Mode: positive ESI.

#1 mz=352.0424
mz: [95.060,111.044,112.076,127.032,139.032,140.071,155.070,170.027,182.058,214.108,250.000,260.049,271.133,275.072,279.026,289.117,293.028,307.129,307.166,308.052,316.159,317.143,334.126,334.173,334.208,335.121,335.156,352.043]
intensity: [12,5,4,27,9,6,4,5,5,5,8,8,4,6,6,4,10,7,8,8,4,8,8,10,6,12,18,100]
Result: Losses from the precursor: CO2 to 308.052. Small ions: 155.070 C8H11O3+, 140.071 C7H10NO2+, 112.076 C6H10NO+, 111.044 C6H7O2+, 95.060 C5H7N2+. No confident formula. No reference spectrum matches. Elutes at 197 s.

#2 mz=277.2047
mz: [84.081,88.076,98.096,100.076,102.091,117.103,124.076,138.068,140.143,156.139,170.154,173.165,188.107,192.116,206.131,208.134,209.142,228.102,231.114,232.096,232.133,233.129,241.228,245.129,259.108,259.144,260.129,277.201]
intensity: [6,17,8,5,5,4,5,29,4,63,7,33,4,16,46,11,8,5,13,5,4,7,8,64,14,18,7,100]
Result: Losses from the precursor: HCl to 241.228, C5H8 to 209.142. Small ions: 173.165 C9H21N2O+, 170.154 C10H20NO+, 156.139 C9H18NO+, 140.143 C9H18N+, 117.103 C5H13N2O+, 102.091 C5H12NO+, 100.076 C5H10NO+, 98.096 C6H12N+, 88.076 C4H10NO+, 84.081 C5H10N+. No confident formula. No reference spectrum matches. Elutes at 204 s.

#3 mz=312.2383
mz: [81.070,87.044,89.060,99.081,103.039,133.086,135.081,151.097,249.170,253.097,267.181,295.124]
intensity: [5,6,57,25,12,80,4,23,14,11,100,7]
label: ["C6H9+","C4H7O2+","C4H9O2+","C6H11O+","C4H7O3+","C6H13O3+","C9H11O+","C6H15O4+","C12H25O5+ (C2H9NO lost)",null,"C12H27O6+ (C2H7N lost)",null]
Result: Ion C14H34NO6+, likely [M+NH4]+ of C14H30O6; structure open. This scan alone may not settle the call. Elutes at 208 s.

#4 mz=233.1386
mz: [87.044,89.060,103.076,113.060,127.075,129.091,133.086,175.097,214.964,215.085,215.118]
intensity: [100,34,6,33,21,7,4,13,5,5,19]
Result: Formula candidates: C11H21O5+ (score 0.63, explains 70%). The first would be C11H20O5 as [M+H]+. Under C11H21O5+: assigned ions: 175.097 C8H15O4+, 133.086 C6H13O3+, 129.091 C7H13O2+, 127.075 C7H11O2+, 113.060 C6H9O2+, 103.076 C5H11O2+, 89.060 C4H9O2+, 87.044 C4H7O2+. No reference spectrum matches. Elutes at 210 s.

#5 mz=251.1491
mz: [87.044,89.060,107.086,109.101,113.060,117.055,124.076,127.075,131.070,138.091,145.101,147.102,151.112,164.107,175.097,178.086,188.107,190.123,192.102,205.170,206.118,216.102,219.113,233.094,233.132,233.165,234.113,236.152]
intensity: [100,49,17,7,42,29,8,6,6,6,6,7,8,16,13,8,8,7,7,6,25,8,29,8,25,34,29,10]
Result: Small ions: 164.107 C10H14NO+, 147.102 C7H15O3+, 138.091 C8H12NO+, 131.070 C6H11O3+, 124.076 C7H10NO+, 117.055 C5H9O3+, 89.060 C4H9O2+, 87.044 C4H7O2+. Often a marker: 89.060 (polyethylene glycol unit); isomers are possible. Formula candidates: C11H23O6+ (score 0.28, explains 44%). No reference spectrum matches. Elutes at 216 s.

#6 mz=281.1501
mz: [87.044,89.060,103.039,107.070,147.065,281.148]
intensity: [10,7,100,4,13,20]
label: ["C4H7O2+",null,"C4H7O3+","C4H11O3+","C6H11O4+","C14H21N2O4+ (precursor)"]
Result: Tentative composition C14H21N2O4+. Elutes at 217 s.

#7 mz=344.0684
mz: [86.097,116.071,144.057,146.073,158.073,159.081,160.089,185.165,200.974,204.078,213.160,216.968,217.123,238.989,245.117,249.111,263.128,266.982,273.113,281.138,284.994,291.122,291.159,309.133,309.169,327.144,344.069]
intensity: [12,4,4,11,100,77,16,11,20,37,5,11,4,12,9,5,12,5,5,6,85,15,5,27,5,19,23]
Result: Probably not a sample metabolite as such: calcium adduct ion, CaC9H22NO8S+. Elutes at 247 s.

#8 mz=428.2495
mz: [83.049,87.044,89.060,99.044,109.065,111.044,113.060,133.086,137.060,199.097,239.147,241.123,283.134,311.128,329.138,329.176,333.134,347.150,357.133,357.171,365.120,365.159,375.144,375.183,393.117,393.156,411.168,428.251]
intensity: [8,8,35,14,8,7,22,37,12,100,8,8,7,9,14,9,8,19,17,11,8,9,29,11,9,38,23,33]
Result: Small ions: 133.086 C6H13O3+, 113.060 C6H9O2+, 111.044 C6H7O2+, 109.065 C7H9O+, 99.044 C5H7O2+, 89.060 C4H9O2+, 87.044 C4H7O2+, 83.049 C5H7O+. Often a marker: 133.086 (polyethylene glycol unit), 89.060 (polyethylene glycol unit); isomers are possible. No confident formula. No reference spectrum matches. Elutes at 248 s.

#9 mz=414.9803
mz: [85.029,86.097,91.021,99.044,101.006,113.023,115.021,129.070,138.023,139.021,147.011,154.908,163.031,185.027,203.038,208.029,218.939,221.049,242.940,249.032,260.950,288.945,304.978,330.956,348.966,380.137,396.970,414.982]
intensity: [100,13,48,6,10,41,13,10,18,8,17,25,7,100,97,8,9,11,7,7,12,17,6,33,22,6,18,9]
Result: Losses from the precursor: H2O to 396.970. Small ions: 129.070 C10H9+, 113.023 C5H5O3+, 99.044 C5H7O2+, 86.097 C5H12N+, 85.029 C4H5O2+. No confident formula. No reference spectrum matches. Elutes at 252 s.

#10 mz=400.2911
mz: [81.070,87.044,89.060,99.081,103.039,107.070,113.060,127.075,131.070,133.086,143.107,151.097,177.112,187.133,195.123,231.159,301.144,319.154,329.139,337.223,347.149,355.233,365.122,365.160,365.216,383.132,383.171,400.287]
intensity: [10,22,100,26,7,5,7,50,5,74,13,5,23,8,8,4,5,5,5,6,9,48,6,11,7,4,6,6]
label: ["C6H9+","C4H7O2+","C4H9O2+","C6H11O+","C4H7O3+","C4H11O3+","C6H9O2+","C7H11O2+","C6H11O3+","C6H13O3+","C8H15O2+","C6H15O4+","C8H17O4+","C10H19O3+","C8H19O5+",null,null,null,null,"C16H33O7+ (C2H9NO lost)",null,"C16H35O8+ (C2H7N lost)",null,null,null,null,null,"C18H42NO8+ (precursor)"]
Result: Tentative composition C18H42NO8+. The call may need more than this one scan. Elutes at 258 s.

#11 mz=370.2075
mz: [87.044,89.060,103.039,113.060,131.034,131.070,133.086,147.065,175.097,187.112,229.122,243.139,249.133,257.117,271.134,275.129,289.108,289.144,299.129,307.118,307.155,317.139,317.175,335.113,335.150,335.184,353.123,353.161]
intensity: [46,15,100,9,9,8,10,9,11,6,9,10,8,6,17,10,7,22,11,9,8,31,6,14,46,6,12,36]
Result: Ion C15H32NO9+, likely [M+NH4]+ of C15H28O9; structure open. Elutes at 260 s.

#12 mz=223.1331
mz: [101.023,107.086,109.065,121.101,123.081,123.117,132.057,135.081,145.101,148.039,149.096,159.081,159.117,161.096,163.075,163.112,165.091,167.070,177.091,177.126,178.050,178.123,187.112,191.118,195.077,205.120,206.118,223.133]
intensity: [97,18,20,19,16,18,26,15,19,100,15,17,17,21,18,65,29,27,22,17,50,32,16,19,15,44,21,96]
label: ["C4H5O3+","C8H11+","C7H9O+",null,"C8H11O+","C9H15+","C9H8O+•","C9H11O+ (C4H8O2 lost)","C11H13+ (C2H6O3 lost)",null,"C10H13O+ (C3H6O2 lost)","C11H11O+ (C2H8O2 lost)","C12H15+ (CH2O2 + H2O lost)","C11H13O+ (C2H6O2 lost)","C10H11O2+ (C3H8O lost)","C11H15O+ (C2H4O2 lost)","C10H13O2+ (C3H6O lost)","C9H11O3+ (C4H8 lost)","C11H13O2+ (C2H6O lost)",null,null,null,"C13H15O+ (2 H2O lost)",null,null,null,null,"C13H19O3+ (precursor)"]
Result: Ion formula C13H19O3+; adduct and structure open. Elutes at 260 s.

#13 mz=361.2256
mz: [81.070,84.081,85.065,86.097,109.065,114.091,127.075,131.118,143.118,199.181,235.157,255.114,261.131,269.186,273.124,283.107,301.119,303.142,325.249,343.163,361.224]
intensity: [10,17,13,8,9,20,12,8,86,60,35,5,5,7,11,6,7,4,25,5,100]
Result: Losses from the precursor: HCl to 325.249. Small ions: 143.118 C7H15N2O+, 131.118 C6H15N2O+, 127.075 C7H11O2+, 114.091 C6H12NO+, 109.065 C7H9O+, 86.097 C5H12N+, 85.065 C5H9O+, 84.081 C5H10N+, 81.070 C6H9+. Often a marker: 84.081 (lysine or pipecolate immonium); isomers are possible. No confident formula. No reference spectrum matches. Elutes at 261 s.

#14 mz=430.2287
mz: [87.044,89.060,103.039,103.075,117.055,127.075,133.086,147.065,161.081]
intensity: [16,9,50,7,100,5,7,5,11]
label: ["C4H7O2+","C4H9O2+","C4H7O3+","C5H11O2+","C5H9O3+ (*CCOCC(=O)OC)","C7H11O2+","C6H13O3+","C6H11O4+","C7H13O4+ (*CCOCCOCC(=O)OC)"]
Result: [M+NH4]+ of C17H32O11, probably COC(=O)COCCOCCOCCOCCOCCOCCOCC(=O)O. Elutes at 262 s.
Structure candidates for C17H32O11 [M+NH4]+, most likely first: COC(=O)COCCOCCOCCOCCOCCOCCOCC(=O)O 0.74; other 0.26

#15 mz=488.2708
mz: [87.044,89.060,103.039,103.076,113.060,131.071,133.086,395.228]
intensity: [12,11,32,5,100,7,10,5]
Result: Formula candidates: C20H42NO12+ (score 0.88, explains 100%). The first would be C20H38O12 as [M+NH4]+. Under C20H42NO12+: assigned ions: 395.228 C18H35O9+, 133.086 C6H13O3+, 131.071 C6H11O3+, 113.060 C6H9O2+, 103.076 C5H11O2+, 103.039 C4H7O3+, 89.060 C4H9O2+, 87.044 C4H7O2+. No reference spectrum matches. Elutes at 268 s.

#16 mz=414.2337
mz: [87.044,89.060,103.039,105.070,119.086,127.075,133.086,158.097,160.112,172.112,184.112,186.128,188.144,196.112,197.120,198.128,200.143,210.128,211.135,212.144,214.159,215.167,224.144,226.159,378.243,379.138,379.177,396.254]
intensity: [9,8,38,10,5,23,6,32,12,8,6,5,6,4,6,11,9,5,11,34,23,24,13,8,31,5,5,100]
label: ["C4H7O2+","C4H9O2+","C4H7O3+","C8H9+","C9H11+","C7H11O2+","C6H13O3+","C11H12N+","C11H14N+","C12H14N+","C13H14N+","C13H16N+","C13H18N+","C14H14N+",null,"C14H16N+","C14H18N+","C15H16N+","C15H17N+•","C15H18N+","C15H20N+","C15H21N+•","C16H18N+","C16H20N+",null,null,null,null]
Result: Ion formula C17H36NO10+; adduct and structure open. This scan alone may not settle the call. Elutes at 269 s.

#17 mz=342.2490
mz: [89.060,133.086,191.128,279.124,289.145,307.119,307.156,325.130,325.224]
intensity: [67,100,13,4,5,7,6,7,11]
label: ["C4H9O2+","C6H13O3+",null,null,null,null,null,null,null]
Result: Ion C15H36NO7+, likely [M+NH4]+ of C15H32O7; structure open. This scan alone may not settle the call. Elutes at 270 s.

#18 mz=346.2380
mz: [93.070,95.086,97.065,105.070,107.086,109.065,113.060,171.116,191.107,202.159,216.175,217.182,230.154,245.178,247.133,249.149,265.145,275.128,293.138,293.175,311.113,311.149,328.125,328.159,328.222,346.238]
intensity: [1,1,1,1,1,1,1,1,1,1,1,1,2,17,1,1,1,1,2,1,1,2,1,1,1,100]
label: ["C7H9+","C7H11+","C6H9O+","C8H9+","C8H11+","C7H9O+","C6H9O2+","C13H15+","C12H15O2+","C14H20N+","C15H22N+",null,"C15H20NO+","C16H23NO+•","C15H19O3+ (C6H13N lost)","C15H21O3+ (C6H11N lost)",null,null,null,null,null,null,null,null,null,"C21H32NO3+ (precursor)"]
Result: Tentative composition C21H32NO3+. Elutes at 274 s.

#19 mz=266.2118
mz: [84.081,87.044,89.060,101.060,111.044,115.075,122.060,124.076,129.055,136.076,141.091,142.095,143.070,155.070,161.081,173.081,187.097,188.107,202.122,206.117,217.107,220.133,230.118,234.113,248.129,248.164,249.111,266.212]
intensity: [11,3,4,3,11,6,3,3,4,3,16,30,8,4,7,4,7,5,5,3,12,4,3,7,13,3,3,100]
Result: Tentative composition C16H28NO2+. Elutes at 282 s.

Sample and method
Source given for the study: Ocean Environmental Samples
MS platform: Q Exactive
Method: Q Exactive
Title: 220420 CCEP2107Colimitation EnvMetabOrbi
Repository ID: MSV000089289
